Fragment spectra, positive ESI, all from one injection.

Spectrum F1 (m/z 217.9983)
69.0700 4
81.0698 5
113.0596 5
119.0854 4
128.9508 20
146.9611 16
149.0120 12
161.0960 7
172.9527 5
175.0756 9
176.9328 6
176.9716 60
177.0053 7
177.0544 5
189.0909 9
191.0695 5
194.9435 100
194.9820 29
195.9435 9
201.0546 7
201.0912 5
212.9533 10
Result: Reads as iron adduct ion (FeC5H10N2O4+). Confidence 0.85. tR 1.7 min.

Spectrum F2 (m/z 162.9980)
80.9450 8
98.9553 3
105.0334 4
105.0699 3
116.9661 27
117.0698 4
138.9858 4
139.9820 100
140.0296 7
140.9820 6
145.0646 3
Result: Reads as inorganic or metal-containing ion. This scan alone may not settle the call. Confidence 0.78. tR 1.7 min.

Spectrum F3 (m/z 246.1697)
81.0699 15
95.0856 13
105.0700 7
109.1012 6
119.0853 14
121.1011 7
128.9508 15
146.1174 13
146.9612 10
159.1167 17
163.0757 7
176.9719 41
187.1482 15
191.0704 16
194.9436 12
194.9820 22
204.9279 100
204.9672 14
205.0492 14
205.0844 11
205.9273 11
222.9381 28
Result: Main product ions: 119.0853 C9H11+, 95.0856 C7H11+, 81.0699 C6H9+. Best ion formula, uncertain: C12H24NO4+. Much of the strong signal is not assigned to this ion. tR 1.7 min.

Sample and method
Mass spectrometer: Q Exactive
Sample: run type: standard; extract: ethyl acetate; method: C18 reverse phase, positive ESI, Q Exactive
Dataset: Chemical and Genetic Fungal Diversity
Tags: LCMS, ALTERNARIA
